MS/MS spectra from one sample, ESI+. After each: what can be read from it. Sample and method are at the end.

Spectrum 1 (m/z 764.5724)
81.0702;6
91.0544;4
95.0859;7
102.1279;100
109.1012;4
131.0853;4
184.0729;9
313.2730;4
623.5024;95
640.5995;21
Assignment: Low-mass fragments fit 102.1279 C6H16N+, 95.0859 C7H11+, 81.0702 C6H9+. Formula: undetermined. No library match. RT 12.6 min. Energy setting: 25.

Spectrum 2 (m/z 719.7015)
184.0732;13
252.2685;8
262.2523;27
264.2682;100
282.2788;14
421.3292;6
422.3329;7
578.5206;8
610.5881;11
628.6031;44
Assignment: Formula candidates: C46H91N2O3+ (score 0.56, explains 49%). Top candidate: [M+H]+ of C46H90N2O3. If C46H91N2O3+: peaks explained: 282.2788 C18H36NO+, 264.2682 C18H34N+, 262.2523 C18H32N+, 252.2685 C17H34N+. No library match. RT 12.3 min. Energy setting: 25.

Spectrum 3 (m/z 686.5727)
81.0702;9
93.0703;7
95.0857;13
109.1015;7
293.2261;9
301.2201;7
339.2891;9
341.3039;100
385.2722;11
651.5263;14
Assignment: Composition C43H76NO5+; not identified further. RT 12.6 min. Energy setting: 25.

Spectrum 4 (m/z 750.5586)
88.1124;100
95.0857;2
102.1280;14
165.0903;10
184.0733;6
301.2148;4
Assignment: Low-mass fragments fit 102.1280 C6H16N+, 88.1124 C5H14N+. Formula: undetermined. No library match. RT 12.7 min. Energy setting: 25.

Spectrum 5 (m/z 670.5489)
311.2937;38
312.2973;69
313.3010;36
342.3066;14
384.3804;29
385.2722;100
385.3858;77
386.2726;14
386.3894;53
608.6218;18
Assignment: Best ion formula, uncertain: C43H73O5+. What was isolated is the M+1 isotope of that ion. The spectrum may be mixed. RT 12.4 min. Energy setting: 25.

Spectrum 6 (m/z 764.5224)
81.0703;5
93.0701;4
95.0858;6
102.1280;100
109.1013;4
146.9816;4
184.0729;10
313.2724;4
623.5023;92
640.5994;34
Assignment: Composition C43H75NO8P+; not identified further. RT 12.6 min. Energy setting: 25.

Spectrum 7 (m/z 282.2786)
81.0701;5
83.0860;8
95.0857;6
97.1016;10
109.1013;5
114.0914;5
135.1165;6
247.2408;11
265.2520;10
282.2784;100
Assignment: Composition C18H36NO+; not identified further. Class: Fatty Acyls. RT 12.4 min. Energy setting: 25.
Peak formulas, by exact mass: 282.2784 C18H36NO+ precursor | 265.2520 C18H33O+ (loss of NH3) | 135.1165 C10H15+ | 114.0914 C6H12NO+ | 109.1013 C8H13+ | 97.1016 C7H13+ | 95.0857 C7H11+ | 83.0860 C6H11+ | 81.0701 C6H9+

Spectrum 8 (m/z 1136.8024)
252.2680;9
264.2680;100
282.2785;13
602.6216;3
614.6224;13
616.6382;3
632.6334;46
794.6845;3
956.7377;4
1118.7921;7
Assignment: Ion C60H114NO18+, likely [M+H]+ of C60H113NO18; structure open. RT 12.7 min. Energy setting: 25.
Structure candidates for C60H113NO18 [M+H]+, most likely first: CCCCCCCCCCCCCC=CC(O)C(COC1OC(CO)C(OC2OC(CO)C(OC3OC(CO)C(O)C(O)C3O)C(O)C2O)C(O)C1O)NC(=O)CCCCCCCCCCCCCCCCCCCCCCC: 22% | CCCCCCCCCCCCCC=CC(O)C(COC1OC(CO)C(O)C(OC2OC(CO)C(O)C(O)C2O)C1OC1OC(CO)C(O)C(O)C1O)NC(=O)CCCCCCCCCCCCCCCCCCCCCCC: 11% | CCCCCCCCCCCCCC=CC(O)C(COC1OC(COC2OC(CO)C(OC3OC(CO)C(O)C(O)C3O)C(O)C2O)C(O)C(O)C1O)NC(=O)CCCCCCCCCCCCCCCCCCCCCCC: 9% | iGb3Cer d18:1/24:0, CCCCCCCCCCCCCC=CC(O)C(COC1OC(CO)C(OC2OC(CO)C(O)C(OC3OC(CO)C(O)C(O)C3O)C2O)C(O)C1O)NC(=O)CCCCCCCCCCCCCCCCCCCCCCC: 8% | not listed: 50%
Peak formulas, by exact mass: 1118.7921 C60H112NO17+ (loss of H2O) | 632.6334 C42H82NO2+ | 282.2785 C18H36NO+ | 264.2680 C18H34N+ | 252.2680 C17H34N+

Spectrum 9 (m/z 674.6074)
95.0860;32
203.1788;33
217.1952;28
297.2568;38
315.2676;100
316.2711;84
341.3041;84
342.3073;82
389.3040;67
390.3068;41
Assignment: Best ion formula, uncertain: C43H80NO4+. RT 12.7 min. Energy setting: 25.
Peak formulas, by exact mass: 389.3040 C25H41O3+ | 341.3041 C21H41O3+ | 315.2676 C22H35O+ | 217.1952 C16H25+ | 95.0860 C7H11+

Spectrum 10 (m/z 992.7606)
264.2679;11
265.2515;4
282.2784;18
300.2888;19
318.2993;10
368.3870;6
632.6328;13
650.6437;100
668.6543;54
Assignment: Ion C54H106NO14+, likely [M+H]+ of C54H105NO14; structure open. RT 12.5 min. Energy setting: 25.
Peak formulas, by exact mass: 668.6543 C42H86NO4+ | 650.6437 C42H84NO3+ | 632.6328 C42H82NO2+ | 282.2784 C18H36NO+ | 264.2679 C18H34N+

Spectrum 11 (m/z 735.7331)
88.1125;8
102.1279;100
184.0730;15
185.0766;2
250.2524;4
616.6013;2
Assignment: Low-mass fragments fit 102.1279 C6H16N+, 88.1125 C5H14N+. Formula candidates: C47H95N2O3+ (score 0.42, explains 65%). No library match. RT 12.7 min. Energy setting: 25.

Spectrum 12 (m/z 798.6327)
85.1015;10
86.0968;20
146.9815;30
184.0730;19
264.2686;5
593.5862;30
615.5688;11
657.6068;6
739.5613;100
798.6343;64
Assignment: Best ion formula, uncertain: C44H90NNaO7P+. Class: Glycerophospholipids. RT 12.6 min. Energy setting: 25.
Peak formulas, by exact mass: 798.6343 C44H90NNaO7P+ precursor | 739.5613 C41H81NaO7P+ (loss of C3H9N) | 615.5688 C39H76NaO3+ | 593.5862 C39H77O3+ | 264.2686 C18H34N+ | 146.9815 C2H5NaO4P+ | 86.0968 C5H12N+ | 85.1015 C6H13+

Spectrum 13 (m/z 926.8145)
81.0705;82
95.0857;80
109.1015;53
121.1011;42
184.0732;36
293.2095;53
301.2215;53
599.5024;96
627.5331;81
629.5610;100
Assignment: Low-mass fragments fit 121.1011 C9H13+, 109.1015 C8H13+, 95.0857 C7H11+, 81.0705 C6H9+. Formula: undetermined. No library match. RT 12.7 min. Energy setting: 25.

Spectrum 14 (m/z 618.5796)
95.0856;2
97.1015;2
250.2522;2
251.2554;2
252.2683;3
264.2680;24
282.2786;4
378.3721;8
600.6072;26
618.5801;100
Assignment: Composition C38H77NNaO3+; not identified further. Class: Sphingolipids. Another ion of the same compound would help confirm this. RT 12.7 min. Energy setting: 25.
Peak formulas, by exact mass: 618.5801 C38H77NNaO3+ precursor | 282.2786 C18H36NO+ | 264.2680 C18H34N+ | 252.2683 C17H34N+ | 250.2522 C15H33NNa+ | 97.1015 C7H13+ | 95.0856 C7H11+

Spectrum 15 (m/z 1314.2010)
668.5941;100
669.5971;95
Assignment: Best ion formula, uncertain: C84H158N2NaO6+. Another ion of the same compound would help confirm this. Much of the strong signal is not assigned to this ion. RT 12.3 min. Energy setting: 25.

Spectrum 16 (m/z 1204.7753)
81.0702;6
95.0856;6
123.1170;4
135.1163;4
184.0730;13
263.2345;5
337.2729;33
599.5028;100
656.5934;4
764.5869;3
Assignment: Low-mass fragments fit 95.0856 C7H11+, 81.0702 C6H9+. Formula: undetermined. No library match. RT 12.7 min. Energy setting: 25.

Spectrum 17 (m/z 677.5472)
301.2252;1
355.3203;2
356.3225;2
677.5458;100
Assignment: Composition C43H74NaO4+; not identified further. Another ion of the same compound would help confirm this. RT 12.6 min. Energy setting: 25.

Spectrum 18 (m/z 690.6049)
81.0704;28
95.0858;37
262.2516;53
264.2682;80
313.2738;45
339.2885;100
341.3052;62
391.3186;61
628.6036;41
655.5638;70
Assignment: Best ion formula, uncertain: C43H80NO5+. Class: Glycerolipids. RT 12.6 min. Energy setting: 25.
Peak formulas, by exact mass: 628.6036 C42H78NO2+ (loss of CH2O3) | 341.3052 C21H41O3+ | 339.2885 C21H39O3+ | 313.2738 C19H37O3+ | 264.2682 C18H34N+ | 95.0858 C7H11+ | 81.0704 C6H9+

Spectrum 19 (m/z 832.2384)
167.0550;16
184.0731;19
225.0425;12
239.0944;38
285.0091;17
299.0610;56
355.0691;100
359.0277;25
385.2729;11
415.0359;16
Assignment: Likely siloxane background ion. RT 12.6 min. Energy setting: 25.

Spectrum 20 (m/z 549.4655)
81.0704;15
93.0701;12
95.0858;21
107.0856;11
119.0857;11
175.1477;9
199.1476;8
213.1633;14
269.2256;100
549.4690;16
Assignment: [M+H]+ of C38H60O2; a weak lead is VAE 18:2, CCCCCC=CCC=CCCCCCCCC(=O)OCC=C(C)C=CC=C(C)C=CC1=C(C)CCCC1(C)C or something close to it. RT 12.7 min. Energy setting: 25.
Structure candidates, most likely first: VAE 18:2, CCCCCC=CCC=CCCCCCCCC(=O)OCC=C(C)C=CC=C(C)C=CC1=C(C)CCCC1(C)C as [M+H]+: 59% | CCCCCCC(O)CC=CCCCCCCCC(=O)OCC=C(C)C=CC=C(C)C=CC1=C(C)CCCC1(C)C as [M+H-H2O]+: 6% | CCCCCC=CCC=CCCCCCCC(CC=C(C)C=CC=C(C)C=CC1=C(C)CCCC1(C)C)C(=O)O as [M+H]+: 4% | not listed: 31%
Peak formulas, by exact mass: 549.4690 C38H61O2+ precursor | 269.2256 C20H29+ | 213.1633 C16H21+ | 199.1476 C15H19+ | 175.1477 C13H19+ | 119.0857 C9H11+ | 107.0856 C8H11+ | 95.0858 C7H11+ | 93.0701 C7H9+ | 81.0704 C6H9+

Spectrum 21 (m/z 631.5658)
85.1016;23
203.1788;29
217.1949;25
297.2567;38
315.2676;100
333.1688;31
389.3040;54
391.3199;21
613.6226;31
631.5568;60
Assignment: Low-mass fragments fit 85.1016 C6H13+. Formula: undetermined. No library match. RT 12.6 min. Energy setting: 25.

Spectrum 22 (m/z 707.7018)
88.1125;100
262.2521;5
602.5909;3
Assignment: Low-mass fragments fit 88.1125 C5H14N+. Formula candidates: C45H91N2O3+ (score 0.36, explains 60%). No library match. RT 12.4 min. Energy setting: 25.

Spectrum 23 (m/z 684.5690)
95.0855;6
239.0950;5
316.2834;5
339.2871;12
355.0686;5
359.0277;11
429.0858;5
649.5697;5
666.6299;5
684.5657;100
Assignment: Low-mass fragments fit 95.0855 C7H11+. Formula: undetermined. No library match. RT 12.3 min. Energy setting: 25.

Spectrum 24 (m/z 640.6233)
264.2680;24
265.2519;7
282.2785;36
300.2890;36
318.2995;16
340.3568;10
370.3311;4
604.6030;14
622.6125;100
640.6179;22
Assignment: Probably Cer 40:0;O3, C40H81NO4, as [M+H]+. RT 12.7 min. Energy setting: 25.
Peak formulas, by exact mass: 640.6179 C40H82NO4+ precursor | 622.6125 C40H80NO3+ (loss of H2O) | 604.6030 C40H78NO2+ (loss of 2 H2O) | 370.3311 C22H44NO3+ | 340.3568 C22H46NO+ | 318.2995 C18H40NO3+ | 300.2890 C18H38NO2+ | 282.2785 C18H36NO+ | 265.2519 C18H33O+ | 264.2680 C18H34N+

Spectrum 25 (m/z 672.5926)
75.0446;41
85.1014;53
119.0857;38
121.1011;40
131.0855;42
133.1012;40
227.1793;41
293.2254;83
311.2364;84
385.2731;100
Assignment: Composition C43H78NO4+; not identified further. Class: Glycerolipids. RT 12.6 min. Energy setting: 25.
Peak formulas, by exact mass: 311.2364 C22H31O+ | 227.1793 C17H23+ | 133.1012 C10H13+ | 131.0855 C10H11+ | 121.1011 C9H13+ | 119.0857 C9H11+ | 85.1014 C6H13+ | 75.0446 C3H7O2+

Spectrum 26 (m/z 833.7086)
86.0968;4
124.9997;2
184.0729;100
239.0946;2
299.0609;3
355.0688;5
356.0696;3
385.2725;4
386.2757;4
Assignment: Probably SM 42:0;O3, C47H97N2O7P, as [M+H]+. This scan alone may not settle the call. RT 12.5 min. Energy setting: 25.
Peak formulas, by exact mass: 184.0729 C5H15NO4P+

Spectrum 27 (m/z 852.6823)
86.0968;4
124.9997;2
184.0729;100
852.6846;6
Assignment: Ion C50H95NO7P+, likely [M+H]+ of C50H94NO7P; structure open. RT 12.6 min. Energy setting: 25.
Peak formulas, by exact mass: 852.6846 C50H95NO7P+ precursor | 184.0729 C5H15NO4P+

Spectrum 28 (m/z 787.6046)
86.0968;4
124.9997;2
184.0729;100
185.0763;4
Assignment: Composition C44H85NO8P+; not identified further. What was isolated is the M+1 isotope of that ion. The spectrum may be mixed. RT 12.5 min. Energy setting: 25.

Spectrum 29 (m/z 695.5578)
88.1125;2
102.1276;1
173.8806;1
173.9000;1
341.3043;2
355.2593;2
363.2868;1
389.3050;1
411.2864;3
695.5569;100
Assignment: Best ion formula, uncertain: C43H76NaO5+. RT 12.7 min. Energy setting: 25.

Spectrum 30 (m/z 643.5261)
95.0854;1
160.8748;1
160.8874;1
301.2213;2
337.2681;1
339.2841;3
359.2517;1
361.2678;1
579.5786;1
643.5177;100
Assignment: Low-mass fragments fit 95.0854 C7H11+. Formula: undetermined. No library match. RT 12.6 min. Energy setting: 25.

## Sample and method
Species: Mus musculus
Instrument: Thermo Q Exactive Plus Orbitrap
Genotype: wild type
Method: positive mode, reversed phase C18
Treatment: 24 h fasting then N-acetylcysteine
Time: 3 h NAC
Material: liver
This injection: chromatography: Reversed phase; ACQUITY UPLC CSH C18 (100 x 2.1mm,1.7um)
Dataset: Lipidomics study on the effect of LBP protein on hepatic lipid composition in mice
